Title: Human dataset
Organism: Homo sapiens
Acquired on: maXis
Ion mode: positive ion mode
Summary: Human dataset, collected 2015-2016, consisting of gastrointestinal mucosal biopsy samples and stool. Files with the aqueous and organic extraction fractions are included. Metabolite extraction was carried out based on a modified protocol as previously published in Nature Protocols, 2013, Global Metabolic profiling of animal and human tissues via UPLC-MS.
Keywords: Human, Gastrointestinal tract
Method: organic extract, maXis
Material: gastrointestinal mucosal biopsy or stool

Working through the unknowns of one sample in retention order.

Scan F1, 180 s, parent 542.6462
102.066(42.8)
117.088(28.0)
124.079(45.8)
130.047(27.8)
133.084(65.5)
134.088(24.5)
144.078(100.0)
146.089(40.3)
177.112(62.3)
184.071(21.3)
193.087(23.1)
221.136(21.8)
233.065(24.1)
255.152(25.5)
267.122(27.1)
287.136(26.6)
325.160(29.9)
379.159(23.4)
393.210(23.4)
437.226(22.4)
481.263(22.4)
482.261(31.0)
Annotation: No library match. Formula: undetermined.

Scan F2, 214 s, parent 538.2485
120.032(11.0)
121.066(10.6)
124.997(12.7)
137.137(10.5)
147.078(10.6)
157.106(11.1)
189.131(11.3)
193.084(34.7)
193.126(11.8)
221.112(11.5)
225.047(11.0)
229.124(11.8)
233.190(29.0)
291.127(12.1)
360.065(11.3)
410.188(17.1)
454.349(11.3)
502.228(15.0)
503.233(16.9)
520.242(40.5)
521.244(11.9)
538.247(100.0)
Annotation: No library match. Ranked ion formulas (unconfirmed): C30H34F2N3O4+, score 0.88; C27H35F3N3O5+, score 0.11. If right, neutral C30H33F2N3O4, [M+H]+. Assuming C30H34F2N3O4+: fragment formulas: 520.242 C30H32F2N3O3+, 503.233 C30H32FN2O4+, 502.228 C30H30F2N3O2+, 225.047 C10H7F2N2O2+, 221.112 C14H15F2+, 193.084 C11H13O3+, 124.997 C4HN2O3+, 121.066 C5H10FO2+. Mass differences fit 2 H2O to 502.228.

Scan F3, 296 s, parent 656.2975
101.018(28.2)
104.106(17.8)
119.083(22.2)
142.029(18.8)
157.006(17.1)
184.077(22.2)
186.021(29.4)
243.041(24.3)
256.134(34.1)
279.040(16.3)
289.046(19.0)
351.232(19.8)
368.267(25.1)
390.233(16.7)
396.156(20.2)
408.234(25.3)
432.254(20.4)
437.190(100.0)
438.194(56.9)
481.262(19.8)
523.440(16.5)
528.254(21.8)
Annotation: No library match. Formula: undetermined. Fragments with one fitting formula: 104.106 C5H14NO+.

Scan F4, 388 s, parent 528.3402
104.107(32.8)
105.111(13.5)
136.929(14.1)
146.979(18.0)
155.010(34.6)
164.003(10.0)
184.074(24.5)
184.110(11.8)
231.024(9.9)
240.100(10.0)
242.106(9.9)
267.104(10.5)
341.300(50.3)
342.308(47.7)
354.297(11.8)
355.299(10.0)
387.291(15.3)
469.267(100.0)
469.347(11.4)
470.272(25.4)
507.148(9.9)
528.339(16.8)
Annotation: Likely the lipid LPC O-18:2 (C26H52NO6P, [M+Na]+).
Assigned peaks: 528.339 precursor; 469.267 C23H43NaO6P+ (C3H9N lost); 355.299 C25H39O+ (CH13NNaO5P lost); 104.107 C5H14NO+

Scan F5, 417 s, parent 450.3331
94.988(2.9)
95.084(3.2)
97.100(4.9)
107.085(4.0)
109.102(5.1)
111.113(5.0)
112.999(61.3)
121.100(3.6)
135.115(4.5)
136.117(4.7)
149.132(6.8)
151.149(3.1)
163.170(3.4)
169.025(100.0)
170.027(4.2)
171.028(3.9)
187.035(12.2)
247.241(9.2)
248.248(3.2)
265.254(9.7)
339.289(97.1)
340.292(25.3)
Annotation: Tentative composition C23H49NO5P+. Another ion of the same compound would help confirm this.
Assigned peaks: 247.241 C18H31+; 169.025 C4H10O5P+; 149.132 C11H17+; 135.115 C10H15+; 112.999 CH6O4P+; 109.102 C8H13+; 107.085 C8H11+; 97.100 C7H13+

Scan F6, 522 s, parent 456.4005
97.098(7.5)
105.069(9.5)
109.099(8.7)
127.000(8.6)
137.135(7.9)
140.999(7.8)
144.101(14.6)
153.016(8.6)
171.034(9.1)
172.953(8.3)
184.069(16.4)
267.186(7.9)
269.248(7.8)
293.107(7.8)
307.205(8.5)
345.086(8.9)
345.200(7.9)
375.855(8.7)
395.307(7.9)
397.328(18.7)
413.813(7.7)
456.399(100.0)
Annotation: Tentative composition C27H54NO4+. A better scan would help confirm this.

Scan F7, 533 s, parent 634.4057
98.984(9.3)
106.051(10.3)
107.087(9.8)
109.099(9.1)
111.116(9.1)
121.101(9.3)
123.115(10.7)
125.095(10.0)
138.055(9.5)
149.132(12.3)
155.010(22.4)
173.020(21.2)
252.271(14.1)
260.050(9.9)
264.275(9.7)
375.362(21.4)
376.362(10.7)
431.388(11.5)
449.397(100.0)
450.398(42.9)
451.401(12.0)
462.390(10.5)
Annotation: Likely the lipid LPS 26:2 (C32H60NO9P, [M+H]+).
Assigned peaks: 462.390 C29H52NO3+ (C3H9O6P lost); 449.397 C29H53O3+ (C3H8NO6P lost); 431.388 C29H51O2+; 375.362 C26H47O+; 260.050 C6H15NO8P+; 173.020 C3H10O6P+; 155.010 C3H8O5P+; 149.132 C11H17+; 138.055 C7H8NO2+; 125.095 C8H13O+; 121.101 C9H13+; 111.116 C8H15+; 98.984 H4O4P+

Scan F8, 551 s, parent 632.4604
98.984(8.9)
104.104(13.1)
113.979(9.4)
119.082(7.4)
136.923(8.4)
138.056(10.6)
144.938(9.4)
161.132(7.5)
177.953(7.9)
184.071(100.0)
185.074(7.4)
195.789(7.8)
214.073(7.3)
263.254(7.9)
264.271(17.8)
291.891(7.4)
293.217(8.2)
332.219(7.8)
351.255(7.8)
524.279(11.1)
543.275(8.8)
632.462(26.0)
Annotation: Tentative composition C34H67NO7P+.
Assigned peaks: 632.462 precursor; 332.219 C20H30NO3+; 177.953 C3HNO6P+; 161.132 C12H17+; 98.984 H4O4P+

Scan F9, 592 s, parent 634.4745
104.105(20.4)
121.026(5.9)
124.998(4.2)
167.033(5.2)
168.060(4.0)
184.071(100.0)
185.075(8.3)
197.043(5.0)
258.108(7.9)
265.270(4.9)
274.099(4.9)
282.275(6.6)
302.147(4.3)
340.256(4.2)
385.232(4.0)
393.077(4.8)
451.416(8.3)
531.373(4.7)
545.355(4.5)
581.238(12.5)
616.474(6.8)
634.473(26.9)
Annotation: Ion C34H69NO7P+, likely [M+H]+ of C34H68NO7P; structure open. Class: Glycerophospholipids.
Assigned peaks: 634.473 precursor; 258.108 C8H21NO6P+; 167.033 C8H7O4+; 124.998 C2H6O4P+; 104.105 C5H14NO+

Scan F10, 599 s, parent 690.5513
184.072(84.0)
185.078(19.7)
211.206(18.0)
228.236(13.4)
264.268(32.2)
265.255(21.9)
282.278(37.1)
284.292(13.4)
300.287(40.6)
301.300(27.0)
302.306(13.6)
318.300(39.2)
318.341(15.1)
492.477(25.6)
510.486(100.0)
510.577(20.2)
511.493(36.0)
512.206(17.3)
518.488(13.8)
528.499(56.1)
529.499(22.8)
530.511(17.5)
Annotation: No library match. Formula: undetermined. Mass differences fit C6H10O5 to 528.499, C6H12O6 to 510.486.

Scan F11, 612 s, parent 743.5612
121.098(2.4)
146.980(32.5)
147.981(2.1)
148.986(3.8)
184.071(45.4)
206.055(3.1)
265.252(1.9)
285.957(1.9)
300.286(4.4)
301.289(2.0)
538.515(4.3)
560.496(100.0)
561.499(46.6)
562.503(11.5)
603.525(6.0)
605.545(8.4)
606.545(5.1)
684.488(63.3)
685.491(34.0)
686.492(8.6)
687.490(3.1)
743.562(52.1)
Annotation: Likely the lipid SM 34:0;O3 (C39H81N2O7P, [M+Na]+).
Assigned peaks: 743.562 precursor; 685.491 C35H71N2NaO7P+ (C4H10 lost); 684.488 C36H72NNaO7P+ (C3H9N lost); 538.515 C34H68NO3+; 300.286 C18H38NO2+

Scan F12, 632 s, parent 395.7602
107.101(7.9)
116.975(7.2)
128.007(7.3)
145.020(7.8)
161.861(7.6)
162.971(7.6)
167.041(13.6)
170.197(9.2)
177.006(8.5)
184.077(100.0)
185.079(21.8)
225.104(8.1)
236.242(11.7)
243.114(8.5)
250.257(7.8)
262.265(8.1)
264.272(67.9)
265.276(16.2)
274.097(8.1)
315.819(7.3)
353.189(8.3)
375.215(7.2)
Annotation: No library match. Formula: undetermined.

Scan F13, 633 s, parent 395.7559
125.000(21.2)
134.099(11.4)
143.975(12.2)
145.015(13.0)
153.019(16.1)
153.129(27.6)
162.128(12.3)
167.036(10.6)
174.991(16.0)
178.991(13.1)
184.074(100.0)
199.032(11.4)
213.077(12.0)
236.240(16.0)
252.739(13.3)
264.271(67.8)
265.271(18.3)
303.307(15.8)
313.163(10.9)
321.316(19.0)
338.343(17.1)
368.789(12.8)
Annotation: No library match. Formula: undetermined. Fragments with one fitting formula: 162.128 C11H16N+.

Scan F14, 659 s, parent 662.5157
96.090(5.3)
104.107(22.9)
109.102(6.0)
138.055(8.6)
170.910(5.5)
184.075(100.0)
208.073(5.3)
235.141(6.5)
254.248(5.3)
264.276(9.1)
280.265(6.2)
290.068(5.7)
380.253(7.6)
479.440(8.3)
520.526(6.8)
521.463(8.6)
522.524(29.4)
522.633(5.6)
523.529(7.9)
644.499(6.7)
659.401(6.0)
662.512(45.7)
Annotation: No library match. Formula: undetermined. Fragments with one fitting formula: 138.055 C7H8NO2+, 104.107 C5H14NO+.

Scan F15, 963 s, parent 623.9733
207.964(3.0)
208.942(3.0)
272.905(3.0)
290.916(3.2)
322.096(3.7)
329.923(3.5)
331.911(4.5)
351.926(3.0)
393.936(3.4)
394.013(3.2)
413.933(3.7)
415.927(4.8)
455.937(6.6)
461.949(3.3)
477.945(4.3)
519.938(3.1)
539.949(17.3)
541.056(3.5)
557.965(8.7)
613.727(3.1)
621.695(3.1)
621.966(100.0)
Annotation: Likely inorganic or metal-containing ion.
